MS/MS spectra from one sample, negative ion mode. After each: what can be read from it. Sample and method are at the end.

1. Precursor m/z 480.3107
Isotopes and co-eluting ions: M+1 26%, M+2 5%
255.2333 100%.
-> C23H47NO7P-; most likely C23H48NO7P as [M-H]-. No structure assigned. Likely class: Glycerophospholipids. Confidence 0.99. RT 190 s.
Peak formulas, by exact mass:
  255.2333: C16H31O2-
Candidates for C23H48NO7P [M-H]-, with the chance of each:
  0.30 CCCCCCCCCCCCCCCC(=O)OCC(O)COP(=O)(O)OCCN(C)C
  0.70 something else

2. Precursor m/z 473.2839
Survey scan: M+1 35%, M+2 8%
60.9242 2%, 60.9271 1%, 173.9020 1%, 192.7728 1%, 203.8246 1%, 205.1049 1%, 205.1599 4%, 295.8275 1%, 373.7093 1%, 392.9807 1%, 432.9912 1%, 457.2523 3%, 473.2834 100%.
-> The ion is C28H42O4P-. This scan alone may not settle the call. RT 216 s.

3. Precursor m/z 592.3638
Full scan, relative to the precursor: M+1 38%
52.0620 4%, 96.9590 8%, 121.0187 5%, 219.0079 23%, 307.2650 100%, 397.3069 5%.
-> Likely the lipid LPC 20:2 (C28H54NO7P, [M+HCOO]-). Confidence 0.72. RT 204 s.
Peak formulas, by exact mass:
  219.0079: C7H8O6P-
  307.2650: C20H35O2-

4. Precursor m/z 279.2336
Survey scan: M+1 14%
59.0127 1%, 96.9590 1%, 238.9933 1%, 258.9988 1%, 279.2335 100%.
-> The ion is C18H31O2-. Possibly formed in the source. RT 160 s.

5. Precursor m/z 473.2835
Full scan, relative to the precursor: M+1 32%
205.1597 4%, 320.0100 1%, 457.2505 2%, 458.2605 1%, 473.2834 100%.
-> Tentative composition C28H42O4P-. This scan alone may not settle the call. Confidence 0.86. RT 173 s.
Peak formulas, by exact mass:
  205.1597: C14H21O-
  458.2605: C27H39O4P-•
  473.2834: C28H42O4P- (precursor)
Candidates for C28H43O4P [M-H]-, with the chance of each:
  0.28 CC(C)(C)CC(C)(C)c1ccc(OP(=O)(O)Oc2ccc(C(C)(C)CC(C)(C)C)cc2)cc1
  0.12 bis(2,4-ditert-butylphenyl) hydrogen phosphate, CC(C)(C)c1ccc(OP(=O)(O)Oc2ccc(C(C)(C)C)cc2C(C)(C)C)c(C(C)(C)C)c1
  0.06 bis(4-octylphenyl) hydrogen phosphate, CCCCCCCCc1ccc(OP(=O)(O)Oc2ccc(CCCCCCCC)cc2)cc1
  0.05 bis(2,6-dibutylphenyl) hydrogen phosphate, CCCCc1cccc(CCCC)c1OP(=O)(O)Oc1c(CCCC)cccc1CCCC
  0.49 something else

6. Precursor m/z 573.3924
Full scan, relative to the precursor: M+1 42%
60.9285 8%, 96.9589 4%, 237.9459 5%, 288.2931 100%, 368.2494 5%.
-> Tentative formulas, best first: C33H53N2O6-, score 0.13. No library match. RT 185 s.

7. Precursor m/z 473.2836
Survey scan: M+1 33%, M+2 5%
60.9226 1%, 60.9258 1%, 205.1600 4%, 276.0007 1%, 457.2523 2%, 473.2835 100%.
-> Tentative composition C28H42O4P-. This scan alone may not settle the call. Confidence 0.79. RT 194 s.
Peak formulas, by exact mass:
  205.1600: C14H21O-
  457.2523: C27H38O4P- loss of CH4
  473.2835: C28H42O4P- (precursor)
Candidates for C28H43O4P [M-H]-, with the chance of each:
  0.28 CC(C)(C)CC(C)(C)c1ccc(OP(=O)(O)Oc2ccc(C(C)(C)CC(C)(C)C)cc2)cc1
  0.06 bis(2,4-ditert-butylphenyl) hydrogen phosphate, CC(C)(C)c1ccc(OP(=O)(O)Oc2ccc(C(C)(C)C)cc2C(C)(C)C)c(C(C)(C)C)c1
  0.05 bis(4-octylphenyl) hydrogen phosphate, CCCCCCCCc1ccc(OP(=O)(O)Oc2ccc(CCCCCCCC)cc2)cc1
  0.04 bis(2,3-dibutylphenyl) hydrogen phosphate, CCCCc1cccc(OP(=O)(O)Oc2cccc(CCCC)c2CCCC)c1CCCC
  0.03 bis(2,6-dibutylphenyl) hydrogen phosphate, CCCCc1cccc(CCCC)c1OP(=O)(O)Oc1c(CCCC)cccc1CCCC
  0.54 something else

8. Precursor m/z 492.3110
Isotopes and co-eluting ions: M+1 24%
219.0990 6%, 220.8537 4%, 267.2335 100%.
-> C24H47NO7P-; most likely C24H48NO7P as [M-H]-. No structure assigned. Likely class: Glycerophospholipids. Confidence 0.72. RT 175 s.
Peak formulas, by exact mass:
  267.2335: C17H31O2-
Candidates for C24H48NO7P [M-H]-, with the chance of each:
  0.10 CCCCCCCC=CCCCCCCCC(=O)OCC(O)COP(=O)(O)OCCN(C)C (in silico)
  0.05 CCCCCCC1CC1CCCCCCCC(=O)OCC(O)COP(=O)(O)OCCN(C)C (in silico)
  0.85 something else

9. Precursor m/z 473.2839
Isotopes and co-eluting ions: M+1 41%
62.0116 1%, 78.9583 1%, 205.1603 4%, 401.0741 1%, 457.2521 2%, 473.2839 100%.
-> C28H42O4P-; most likely C28H43O4P as [M-H]-. No structure assigned. Confidence 0.72. RT 162 s.
Peak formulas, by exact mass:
  205.1603: C14H21O-
  457.2521: C27H38O4P- loss of CH4
  473.2839: C28H42O4P- (precursor)
Candidates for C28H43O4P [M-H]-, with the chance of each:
  0.35 CC(C)(C)CC(C)(C)c1ccc(OP(=O)(O)Oc2ccc(C(C)(C)CC(C)(C)C)cc2)cc1
  0.14 bis(2,4-ditert-butylphenyl) hydrogen phosphate, CC(C)(C)c1ccc(OP(=O)(O)Oc2ccc(C(C)(C)C)cc2C(C)(C)C)c(C(C)(C)C)c1
  0.07 bis(4-octylphenyl) hydrogen phosphate, CCCCCCCCc1ccc(OP(=O)(O)Oc2ccc(CCCCCCCC)cc2)cc1
  0.06 bis(2,6-dibutylphenyl) hydrogen phosphate, CCCCc1cccc(CCCC)c1OP(=O)(O)Oc1c(CCCC)cccc1CCCC
  0.03 bis(2-octylphenyl) hydrogen phosphate, CCCCCCCCc1ccccc1OP(=O)(O)Oc1ccccc1CCCCCCCC
  0.35 something else

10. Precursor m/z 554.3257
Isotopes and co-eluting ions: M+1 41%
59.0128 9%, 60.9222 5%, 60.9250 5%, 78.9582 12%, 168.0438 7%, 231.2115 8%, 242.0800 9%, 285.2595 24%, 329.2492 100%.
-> C29H49NO7P-; most likely C29H50NO7P as [M-H]-. No structure assigned. Likely class: Glycerophospholipids. Confidence 0.89. RT 174 s.
Peak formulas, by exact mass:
  168.0438: C4H11NO4P-
  242.0800: C7H17NO6P-
  285.2595: C21H33-
  329.2492: C22H33O2-
Candidates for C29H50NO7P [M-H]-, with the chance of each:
  0.19 CCCCCC=CCC=CCC=CCC=CCC=CCCC(=O)OCC(O)COP(=O)(O)OCCN(C)C (in silico)
  0.81 something else

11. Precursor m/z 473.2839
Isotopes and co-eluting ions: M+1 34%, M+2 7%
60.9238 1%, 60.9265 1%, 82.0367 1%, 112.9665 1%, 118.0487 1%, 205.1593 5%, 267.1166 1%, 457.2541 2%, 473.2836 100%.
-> Tentative composition C28H42O4P-. This scan alone may not settle the call. RT 205 s.

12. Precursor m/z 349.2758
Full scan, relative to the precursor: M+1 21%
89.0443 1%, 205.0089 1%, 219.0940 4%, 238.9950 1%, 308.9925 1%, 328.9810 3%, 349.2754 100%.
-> Tentative composition C22H37O3-. RT 205 s.

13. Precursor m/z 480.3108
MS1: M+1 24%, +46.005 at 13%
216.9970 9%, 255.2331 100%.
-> C23H47NO7P-; most likely C23H48NO7P as [M-H]-. No structure assigned. Likely class: Glycerophospholipids. Confidence 0.98. RT 169 s.
Peak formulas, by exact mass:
  255.2331: C16H31O2-
Candidates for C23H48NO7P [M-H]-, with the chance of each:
  0.30 CCCCCCCCCCCCCCCC(=O)OCC(O)COP(=O)(O)OCCN(C)C
  0.70 something else

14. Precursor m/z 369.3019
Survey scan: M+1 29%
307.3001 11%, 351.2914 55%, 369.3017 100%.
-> Neutral losses: H2O to 351.2914. Tentative formulas, best first: C22H41O4-, score 0.92. Top candidate: [M-H]- of C22H42O4. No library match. RT 189 s.

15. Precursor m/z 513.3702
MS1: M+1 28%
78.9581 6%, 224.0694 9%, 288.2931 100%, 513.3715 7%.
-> Tentative formulas, best first: C23H53N4O6S-, score 0.34. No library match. RT 214 s.

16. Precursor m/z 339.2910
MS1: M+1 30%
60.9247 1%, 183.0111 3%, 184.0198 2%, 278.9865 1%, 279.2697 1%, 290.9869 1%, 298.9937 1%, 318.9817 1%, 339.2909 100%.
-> Tentative composition C21H39O3-. This scan alone may not settle the call. RT 184 s.

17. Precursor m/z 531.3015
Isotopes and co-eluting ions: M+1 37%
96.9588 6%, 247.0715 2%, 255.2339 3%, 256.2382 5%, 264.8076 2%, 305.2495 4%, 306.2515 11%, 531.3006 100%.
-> Tentative composition C27H47O8S-. This scan alone may not settle the call. RT 177 s.

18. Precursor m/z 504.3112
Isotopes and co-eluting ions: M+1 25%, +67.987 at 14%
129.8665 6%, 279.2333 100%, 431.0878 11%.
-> Tentative composition C25H47NO7P-. This ion alone may not settle the call. Confidence 0.71. RT 171 s.
Peak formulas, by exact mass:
  279.2333: C18H31O2-

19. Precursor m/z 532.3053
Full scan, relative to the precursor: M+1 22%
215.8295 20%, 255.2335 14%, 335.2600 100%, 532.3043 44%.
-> Tentative composition C26H47NO8P-. Likely class: Glycerophospholipids. Confidence 0.71. RT 188 s.
Peak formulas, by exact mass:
  255.2335: C16H31O2-
  335.2600: C21H35O3- loss of C5H12NO5P
  532.3043: C26H47NO8P- (precursor)
Candidates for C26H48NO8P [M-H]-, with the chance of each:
  0.11 CCCCCc1cc(C)c(CCCCCCCCCCC(=O)OC(CO)COP(=O)(O)OCCN)o1 (in silico)
  0.03 CCCCCc1cc(C)c(CCCCCCCCCCC(=O)OCC(O)COP(=O)(O)OCCN)o1 (in silico)
  0.86 something else

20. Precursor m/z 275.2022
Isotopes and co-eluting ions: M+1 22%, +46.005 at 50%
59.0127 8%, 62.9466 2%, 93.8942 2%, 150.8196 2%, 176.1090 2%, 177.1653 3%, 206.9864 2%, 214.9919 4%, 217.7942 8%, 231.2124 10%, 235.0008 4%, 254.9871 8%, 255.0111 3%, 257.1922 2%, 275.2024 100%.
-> C18H27O2-; most likely C18H28O2 as [M-H]-. No structure assigned. RT 190 s.

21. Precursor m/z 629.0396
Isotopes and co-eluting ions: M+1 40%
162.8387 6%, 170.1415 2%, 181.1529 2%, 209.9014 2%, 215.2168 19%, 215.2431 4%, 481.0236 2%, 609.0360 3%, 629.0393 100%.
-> Likely inorganic or metal-containing ion. This scan alone may not settle the call. Confidence 0.78. RT 170 s.

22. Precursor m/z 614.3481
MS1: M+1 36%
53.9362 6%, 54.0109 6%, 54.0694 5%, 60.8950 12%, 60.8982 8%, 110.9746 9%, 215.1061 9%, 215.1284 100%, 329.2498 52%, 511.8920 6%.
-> Tentative composition C31H53NO9P-. RT 177 s.

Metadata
Species: Danio rerio
Acquired on: Thermo Q Exactive HF-X Orbitrap
Preparation in this study: Whole zebrafish (4 weeks) homogenized in MTBE/methanol/water; upper phase dried, reconstituted in IPA. Reversed-phase C18 UPLC, Q Exactive, positive/negative switching, data-dependent MS/MS; LipidSearch.
Time: 4 weeks
Material: muscle
Genotype: tango2 mutant
Method: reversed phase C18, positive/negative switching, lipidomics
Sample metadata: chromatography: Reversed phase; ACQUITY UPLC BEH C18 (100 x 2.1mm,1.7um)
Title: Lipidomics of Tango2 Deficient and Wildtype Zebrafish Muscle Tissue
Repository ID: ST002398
